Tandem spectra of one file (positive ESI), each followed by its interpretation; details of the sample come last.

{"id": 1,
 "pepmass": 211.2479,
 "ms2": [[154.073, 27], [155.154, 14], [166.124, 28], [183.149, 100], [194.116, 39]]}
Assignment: Formula: undetermined. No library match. Eluted at 3.7 min.

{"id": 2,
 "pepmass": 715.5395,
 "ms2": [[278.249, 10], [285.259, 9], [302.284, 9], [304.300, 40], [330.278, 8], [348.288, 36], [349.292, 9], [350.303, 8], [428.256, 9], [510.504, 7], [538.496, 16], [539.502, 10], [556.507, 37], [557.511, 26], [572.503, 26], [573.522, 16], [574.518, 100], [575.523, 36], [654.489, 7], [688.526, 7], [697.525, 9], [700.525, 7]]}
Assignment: Ion C39H76N2O7P+, likely [M+H]+ of C39H75N2O7P; structure open. Eluted at 15.0 min.
Annotated peaks: 278.249 = C18H32NO+; 285.259 = C21H33+; 302.284 = C21H36N+; 304.300 = C21H38N+; 330.278 = C22H36NO+; 348.288 = C22H38NO2+; 350.303 = C22H40NO2+; 428.256 = C22H39NO5P+; 510.504 = C36H64N+; 538.496 = C37H64NO+; 539.502 = C34H67O4+; 556.507 = C37H66NO2+; 572.503 = C37H66NO3+; 574.518 = C37H68NO3+; 654.489 = C37H69NO6P+; 688.526 = C38H75NO7P+; 697.525 = C39H74N2O6P+

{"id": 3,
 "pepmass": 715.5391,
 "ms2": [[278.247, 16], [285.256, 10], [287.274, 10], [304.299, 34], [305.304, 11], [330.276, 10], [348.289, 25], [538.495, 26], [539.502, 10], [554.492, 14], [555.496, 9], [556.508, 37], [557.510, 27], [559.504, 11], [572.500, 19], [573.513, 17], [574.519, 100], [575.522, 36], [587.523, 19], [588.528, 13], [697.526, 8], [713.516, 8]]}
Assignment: Ion C39H76N2O7P+, likely [M+H]+ of C39H75N2O7P; structure open. Eluted at 15.1 min.
Annotated peaks: 278.247 = C18H32NO+; 285.256 = C21H33+; 287.274 = C21H35+; 304.299 = C21H38N+; 348.289 = C22H38NO2+; 554.492 = C37H64NO2+; 556.508 = C37H66NO2+; 574.519 = C37H68NO3+; 697.526 = C39H74N2O6P+

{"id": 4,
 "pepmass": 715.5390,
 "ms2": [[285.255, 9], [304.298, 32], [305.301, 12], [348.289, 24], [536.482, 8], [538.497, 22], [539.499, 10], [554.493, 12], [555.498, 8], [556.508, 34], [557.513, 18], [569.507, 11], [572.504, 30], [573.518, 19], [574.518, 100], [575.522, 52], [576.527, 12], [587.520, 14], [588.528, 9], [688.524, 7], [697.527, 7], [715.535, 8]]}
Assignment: Ion C39H76N2O7P+, likely [M+H]+ of C39H75N2O7P; structure open. Eluted at 15.3 min.
Annotated peaks: 285.255 = C16H33N2O2+; 304.298 = C21H38N+; 348.289 = C22H38NO2+; 538.497 = C37H64NO+; 554.493 = C37H64NO2+; 556.508 = C37H66NO2+; 572.504 = C37H66NO3+; 574.518 = C37H68NO3+; 688.524 = C38H75NO7P+; 697.527 = C39H74N2O6P+; 715.535 = C39H76N2O7P+ precursor

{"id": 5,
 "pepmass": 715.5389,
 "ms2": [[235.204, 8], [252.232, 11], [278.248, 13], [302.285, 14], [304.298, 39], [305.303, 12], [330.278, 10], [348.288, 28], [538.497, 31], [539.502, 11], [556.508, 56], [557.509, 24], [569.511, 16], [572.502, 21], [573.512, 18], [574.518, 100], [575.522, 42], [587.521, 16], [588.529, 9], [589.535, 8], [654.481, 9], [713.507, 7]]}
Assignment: Ion C39H76N2O7P+, likely [M+H]+ of C39H75N2O7P; structure open. Eluted at 15.5 min.
Annotated peaks: 235.204 = C16H27O+; 252.232 = C16H30NO+; 278.248 = C18H32NO+; 302.285 = C21H36N+; 304.298 = C21H38N+; 330.278 = C22H36NO+; 348.288 = C22H38NO2+; 538.497 = C37H64NO+; 556.508 = C37H66NO2+; 572.502 = C37H66NO3+; 574.518 = C37H68NO3+; 654.481 = C37H69NO6P+

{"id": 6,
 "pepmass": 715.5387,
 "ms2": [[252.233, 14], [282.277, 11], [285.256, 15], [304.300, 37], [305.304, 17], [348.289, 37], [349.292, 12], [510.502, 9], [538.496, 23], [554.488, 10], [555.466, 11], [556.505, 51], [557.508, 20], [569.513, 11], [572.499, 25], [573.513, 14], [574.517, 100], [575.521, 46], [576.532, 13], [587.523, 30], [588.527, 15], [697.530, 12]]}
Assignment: Ion C39H76N2O7P+, likely [M+H]+ of C39H75N2O7P; structure open. Eluted at 15.5 min.
Annotated peaks: 252.233 = C16H30NO+; 282.277 = C18H36NO+; 285.256 = C21H33+; 304.300 = C21H38N+; 348.289 = C22H38NO2+; 510.502 = C36H64N+; 538.496 = C37H64NO+; 574.517 = C37H68NO3+; 576.532 = C37H70NO3+; 697.530 = C39H74N2O6P+

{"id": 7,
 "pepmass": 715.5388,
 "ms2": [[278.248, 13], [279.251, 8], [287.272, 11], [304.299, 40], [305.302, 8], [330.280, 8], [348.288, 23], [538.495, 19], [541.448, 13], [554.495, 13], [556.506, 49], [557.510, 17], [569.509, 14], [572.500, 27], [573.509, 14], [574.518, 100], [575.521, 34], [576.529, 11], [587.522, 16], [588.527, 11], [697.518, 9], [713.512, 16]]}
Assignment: Ion C39H76N2O7P+, likely [M+H]+ of C39H75N2O7P; structure open. Eluted at 15.8 min.
Annotated peaks: 278.248 = C18H32NO+; 287.272 = C21H35+; 304.299 = C21H38N+; 330.280 = C22H36NO+; 348.288 = C22H38NO2+; 554.495 = C37H64NO2+; 556.506 = C37H66NO2+; 574.518 = C37H68NO3+

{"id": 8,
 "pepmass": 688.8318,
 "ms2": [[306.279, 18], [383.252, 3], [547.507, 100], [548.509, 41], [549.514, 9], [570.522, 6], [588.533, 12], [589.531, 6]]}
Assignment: Likely inorganic or metal-containing ion. Eluted at 16.2 min.

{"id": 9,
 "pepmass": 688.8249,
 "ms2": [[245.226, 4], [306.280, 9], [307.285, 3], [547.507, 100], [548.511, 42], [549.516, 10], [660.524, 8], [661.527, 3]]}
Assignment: Likely inorganic or metal-containing ion. Eluted at 16.5 min.

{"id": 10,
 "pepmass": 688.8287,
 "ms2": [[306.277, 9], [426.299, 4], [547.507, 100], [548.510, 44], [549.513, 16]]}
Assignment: Likely inorganic or metal-containing ion. Eluted at 16.8 min.

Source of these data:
Species: Sorangium cellulosum
Instrument: maXis 4G
Preparation in this study: Culture extracts (pools of three biological replicates) and medium blank extracts; LC-MS on maXis 4G qTOF, auto-MS2 versus SPL-MS2 acquisition.
This injection: extract: culture extract; strain: So ce38; method: auto-MS2; medium: M medium
Dataset: Sorangium cellulosum So ce38 and So ceGT47, various media, auto-MS2 and SPL-MS2
